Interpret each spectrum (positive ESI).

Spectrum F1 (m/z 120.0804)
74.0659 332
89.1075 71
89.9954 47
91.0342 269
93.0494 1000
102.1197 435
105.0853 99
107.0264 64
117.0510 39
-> Best ion formula, uncertain: C8H10N+. A better scan would help confirm this. Much of the strong signal is not assigned to this ion. Observed at 8.4 min.

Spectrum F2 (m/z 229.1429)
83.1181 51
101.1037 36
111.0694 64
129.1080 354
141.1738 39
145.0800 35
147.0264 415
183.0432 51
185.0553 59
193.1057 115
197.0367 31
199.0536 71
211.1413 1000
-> Best ion formula, uncertain: C12H21O4+. A better scan would help confirm this. Much of the strong signal is not assigned to this ion. Observed at 8.4 min.

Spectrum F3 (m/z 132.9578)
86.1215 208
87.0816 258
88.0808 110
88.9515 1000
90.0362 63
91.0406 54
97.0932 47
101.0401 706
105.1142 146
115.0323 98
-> Reads as inorganic or metal-containing ion. A better scan would help confirm this. Confidence 0.71. Observed at 8.4 min.

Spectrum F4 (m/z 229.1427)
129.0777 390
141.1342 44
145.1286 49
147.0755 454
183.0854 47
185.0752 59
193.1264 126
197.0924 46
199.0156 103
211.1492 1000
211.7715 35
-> Best ion formula, uncertain: C12H21O4+. A better scan would help confirm this. Much of the strong signal is not assigned to this ion. Observed at 8.4 min.

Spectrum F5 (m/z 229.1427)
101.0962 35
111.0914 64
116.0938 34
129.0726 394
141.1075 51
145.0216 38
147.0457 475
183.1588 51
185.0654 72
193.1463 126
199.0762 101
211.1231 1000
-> Best ion formula, uncertain: C12H21O4+. A better scan would help confirm this. Much of the strong signal is not assigned to this ion. Observed at 8.4 min.

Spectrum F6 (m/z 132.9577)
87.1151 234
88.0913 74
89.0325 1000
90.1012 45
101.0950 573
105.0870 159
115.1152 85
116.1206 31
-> Reads as inorganic or metal-containing ion. A better scan would help confirm this. Confidence 0.65. Observed at 8.5 min.

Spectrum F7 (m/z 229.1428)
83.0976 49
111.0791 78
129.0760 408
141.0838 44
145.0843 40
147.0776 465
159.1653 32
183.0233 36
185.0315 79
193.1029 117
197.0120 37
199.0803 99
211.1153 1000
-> Composition C12H21O4+; not identified further. A better scan would help confirm this. Much of the strong signal is not assigned to this ion. Observed at 8.5 min.

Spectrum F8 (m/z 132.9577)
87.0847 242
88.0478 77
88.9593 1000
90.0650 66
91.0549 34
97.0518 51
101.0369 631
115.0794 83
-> Reads as inorganic or metal-containing ion. A better scan would help confirm this. Confidence 0.72. Observed at 8.5 min.

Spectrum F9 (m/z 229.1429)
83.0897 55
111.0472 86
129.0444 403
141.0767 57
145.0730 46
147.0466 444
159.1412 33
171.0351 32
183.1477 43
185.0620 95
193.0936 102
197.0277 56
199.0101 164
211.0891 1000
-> Best ion formula, uncertain: C12H21O4+. A better scan would help confirm this. Much of the strong signal is not assigned to this ion. Observed at 8.5 min.

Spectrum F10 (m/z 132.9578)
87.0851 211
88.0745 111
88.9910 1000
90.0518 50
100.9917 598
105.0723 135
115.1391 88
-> Reads as inorganic or metal-containing ion. A better scan would help confirm this. Confidence 0.68. Observed at 8.5 min.

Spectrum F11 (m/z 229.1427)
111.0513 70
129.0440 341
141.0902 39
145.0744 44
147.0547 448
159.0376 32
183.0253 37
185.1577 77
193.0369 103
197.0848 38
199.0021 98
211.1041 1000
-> Best ion formula, uncertain: C12H21O4+. A better scan would help confirm this. Much of the strong signal is not assigned to this ion. Observed at 8.5 min.

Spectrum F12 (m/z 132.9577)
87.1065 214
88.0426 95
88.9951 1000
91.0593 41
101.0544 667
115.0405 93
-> Reads as inorganic or metal-containing ion. A better scan would help confirm this. Confidence 0.74. Observed at 8.5 min.

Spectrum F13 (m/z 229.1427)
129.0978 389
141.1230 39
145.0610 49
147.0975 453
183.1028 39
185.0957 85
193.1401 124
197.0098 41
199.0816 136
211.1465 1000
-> Best ion formula, uncertain: C12H21O4+. A better scan would help confirm this. Much of the strong signal is not assigned to this ion. Observed at 8.5 min.

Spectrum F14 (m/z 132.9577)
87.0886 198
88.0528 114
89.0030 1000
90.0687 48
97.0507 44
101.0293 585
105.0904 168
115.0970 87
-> Reads as inorganic or metal-containing ion. A better scan would help confirm this. Confidence 0.74. Observed at 8.5 min.

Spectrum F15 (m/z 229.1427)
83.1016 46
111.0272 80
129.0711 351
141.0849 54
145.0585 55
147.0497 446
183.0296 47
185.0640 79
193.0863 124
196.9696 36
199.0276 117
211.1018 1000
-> Best ion formula, uncertain: C12H21O4+. A better scan would help confirm this. Much of the strong signal is not assigned to this ion. Observed at 8.5 min.

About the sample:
Species: Homo sapiens
Instrument: LTQ Orbitrap Velos (Thermo Scientific)
Run details: material: maternal plasma
Dataset: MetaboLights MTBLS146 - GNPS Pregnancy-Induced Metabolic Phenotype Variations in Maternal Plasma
